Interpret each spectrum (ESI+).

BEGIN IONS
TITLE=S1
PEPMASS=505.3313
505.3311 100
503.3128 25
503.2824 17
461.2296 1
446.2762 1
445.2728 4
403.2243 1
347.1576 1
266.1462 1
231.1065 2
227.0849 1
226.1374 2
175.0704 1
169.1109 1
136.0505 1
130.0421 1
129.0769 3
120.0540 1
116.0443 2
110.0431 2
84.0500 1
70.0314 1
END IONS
Tentative composition C31H46NaO4+. Another ion of the same compound would help confirm this. tR 243 s.

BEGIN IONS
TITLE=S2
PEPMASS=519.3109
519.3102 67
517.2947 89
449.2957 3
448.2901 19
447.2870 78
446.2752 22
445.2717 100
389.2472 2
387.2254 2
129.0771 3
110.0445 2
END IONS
Ion C31H44NaO5+, likely [M+Na]+ of C31H44O5; structure open. Class: Prenol lipids. tR 244 s.
Peak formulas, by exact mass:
  447.2870 C28H40NaO3+ loss of C3H4O2
  519.3102 C31H44NaO5+ precursor

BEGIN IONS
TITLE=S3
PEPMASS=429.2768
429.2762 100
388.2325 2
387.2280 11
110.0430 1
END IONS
Tentative composition C25H37N2O4+. tR 263 s.
Peak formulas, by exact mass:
  387.2280 C22H31N2O4+ loss of C3H6
  429.2762 C25H37N2O4+ precursor

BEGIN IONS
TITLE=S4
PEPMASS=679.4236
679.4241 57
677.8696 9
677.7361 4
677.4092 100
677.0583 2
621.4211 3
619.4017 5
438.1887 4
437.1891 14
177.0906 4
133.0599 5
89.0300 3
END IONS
Tentative composition C32H64NaO13+. tR 272 s.

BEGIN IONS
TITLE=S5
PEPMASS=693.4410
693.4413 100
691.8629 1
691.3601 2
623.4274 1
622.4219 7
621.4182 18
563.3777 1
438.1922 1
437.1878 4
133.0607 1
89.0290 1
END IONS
[M+Na]+ of C33H66O13; a weak lead is CCCCCCCCCCOCCOCCOCCOCCOCCOCCOCCOCCOCCOCCOCCC(=O)O or something close to it. tR 274 s.

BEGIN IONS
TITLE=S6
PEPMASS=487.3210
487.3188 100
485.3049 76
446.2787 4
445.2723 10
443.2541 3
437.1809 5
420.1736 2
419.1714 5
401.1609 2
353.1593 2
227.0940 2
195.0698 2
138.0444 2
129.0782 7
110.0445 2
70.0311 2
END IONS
Mass differences fit C3H6 to 445.2723. Ranked ion formulas (unconfirmed): C25H47N2O5S+ (score 0.10, explains 55%). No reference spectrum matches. tR 286 s.

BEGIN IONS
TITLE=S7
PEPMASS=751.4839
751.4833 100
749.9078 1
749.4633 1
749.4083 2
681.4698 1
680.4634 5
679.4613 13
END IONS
Ranked ion formulas (unconfirmed): C42H73O7P2+ (score 0.10, explains 76%). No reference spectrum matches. tR 289 s.

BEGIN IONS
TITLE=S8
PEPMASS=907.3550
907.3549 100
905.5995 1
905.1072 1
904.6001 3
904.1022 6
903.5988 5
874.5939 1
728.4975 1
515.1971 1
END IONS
Tentative composition C42H60NaO20+. A better scan would help confirm this. tR 397 s.

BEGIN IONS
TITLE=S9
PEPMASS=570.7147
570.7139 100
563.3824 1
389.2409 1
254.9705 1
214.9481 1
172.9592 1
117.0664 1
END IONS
Reads as inorganic or metal-containing ion. A better scan would help confirm this. tR 437 s.

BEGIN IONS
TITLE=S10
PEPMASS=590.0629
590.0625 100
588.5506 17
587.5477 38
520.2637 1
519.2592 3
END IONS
Reads as inorganic or metal-containing ion. tR 442 s.

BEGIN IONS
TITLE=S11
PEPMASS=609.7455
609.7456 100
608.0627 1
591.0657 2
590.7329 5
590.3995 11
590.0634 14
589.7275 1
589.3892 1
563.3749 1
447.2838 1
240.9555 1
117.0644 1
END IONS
Reads as inorganic or metal-containing ion. A better scan would help confirm this. tR 446 s.

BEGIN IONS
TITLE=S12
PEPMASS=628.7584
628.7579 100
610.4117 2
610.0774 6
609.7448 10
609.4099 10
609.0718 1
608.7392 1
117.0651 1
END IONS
Reads as inorganic or metal-containing ion. A better scan would help confirm this. tR 459 s.

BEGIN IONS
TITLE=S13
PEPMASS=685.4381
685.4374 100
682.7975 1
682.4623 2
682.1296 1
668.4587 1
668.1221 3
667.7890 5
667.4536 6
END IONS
The ion is C42H63NaO4P+. Another ion of the same compound would help confirm this. tR 496 s.

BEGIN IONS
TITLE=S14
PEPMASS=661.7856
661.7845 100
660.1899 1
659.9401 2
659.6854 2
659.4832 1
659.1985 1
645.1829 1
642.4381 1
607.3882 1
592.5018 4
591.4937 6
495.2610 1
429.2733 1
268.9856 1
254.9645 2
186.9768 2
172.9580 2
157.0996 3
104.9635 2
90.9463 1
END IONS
Reads as inorganic or metal-containing ion. tR 539 s.

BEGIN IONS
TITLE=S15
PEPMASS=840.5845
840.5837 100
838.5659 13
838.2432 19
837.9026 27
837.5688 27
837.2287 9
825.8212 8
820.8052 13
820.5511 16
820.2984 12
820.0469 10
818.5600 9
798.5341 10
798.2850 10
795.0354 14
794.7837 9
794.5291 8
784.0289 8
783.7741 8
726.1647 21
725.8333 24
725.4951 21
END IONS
Mass differences fit C3H6 to 798.5341. No formula scored well. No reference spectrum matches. tR 539 s.

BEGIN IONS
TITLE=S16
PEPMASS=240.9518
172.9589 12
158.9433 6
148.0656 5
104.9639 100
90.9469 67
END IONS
Reads as inorganic or metal-containing ion. tR 559 s.

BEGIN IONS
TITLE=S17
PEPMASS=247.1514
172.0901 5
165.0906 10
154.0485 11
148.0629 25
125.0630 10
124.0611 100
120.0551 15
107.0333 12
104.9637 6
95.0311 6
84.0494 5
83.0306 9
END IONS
No formula scored well. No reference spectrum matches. tR 569 s.

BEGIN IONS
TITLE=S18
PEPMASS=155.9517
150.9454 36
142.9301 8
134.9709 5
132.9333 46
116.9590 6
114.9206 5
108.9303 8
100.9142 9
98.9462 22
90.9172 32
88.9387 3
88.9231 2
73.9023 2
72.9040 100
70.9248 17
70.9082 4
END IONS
Reads as inorganic or metal-containing ion. tR 573 s.

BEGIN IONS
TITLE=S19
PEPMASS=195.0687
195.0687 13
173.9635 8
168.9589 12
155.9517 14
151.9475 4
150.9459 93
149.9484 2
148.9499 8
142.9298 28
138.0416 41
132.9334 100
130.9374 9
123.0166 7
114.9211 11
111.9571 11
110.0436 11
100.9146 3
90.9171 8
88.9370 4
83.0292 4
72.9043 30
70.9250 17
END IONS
Reads as inorganic or metal-containing ion. tR 573 s.

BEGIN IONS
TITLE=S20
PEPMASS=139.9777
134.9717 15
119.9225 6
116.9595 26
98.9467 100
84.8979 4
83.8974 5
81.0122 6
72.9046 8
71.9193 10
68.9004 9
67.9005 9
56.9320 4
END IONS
Reads as inorganic or metal-containing ion. tR 578 s.

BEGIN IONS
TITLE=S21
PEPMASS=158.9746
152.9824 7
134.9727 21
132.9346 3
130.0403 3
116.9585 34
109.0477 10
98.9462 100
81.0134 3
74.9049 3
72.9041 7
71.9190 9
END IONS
Reads as inorganic or metal-containing ion. tR 586 s.

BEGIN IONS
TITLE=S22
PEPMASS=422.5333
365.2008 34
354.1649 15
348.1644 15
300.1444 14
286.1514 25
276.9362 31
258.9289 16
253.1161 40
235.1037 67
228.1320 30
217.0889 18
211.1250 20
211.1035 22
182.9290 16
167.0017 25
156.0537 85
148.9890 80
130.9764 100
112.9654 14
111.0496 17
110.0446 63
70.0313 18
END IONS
Reads as inorganic or metal-containing ion. A better scan would help confirm this. tR 597 s.

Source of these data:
Species: Paenibacillus
Mass spectrometer: impact HD
Preparation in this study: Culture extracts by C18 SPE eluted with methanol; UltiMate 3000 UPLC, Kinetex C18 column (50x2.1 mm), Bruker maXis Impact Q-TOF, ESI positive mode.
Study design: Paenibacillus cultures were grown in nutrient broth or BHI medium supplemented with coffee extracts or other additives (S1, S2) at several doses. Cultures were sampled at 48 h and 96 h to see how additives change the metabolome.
Time: 48 h
Material: bacterial culture extract
Treatment: no additive
Medium: Nutrient Broth
Title: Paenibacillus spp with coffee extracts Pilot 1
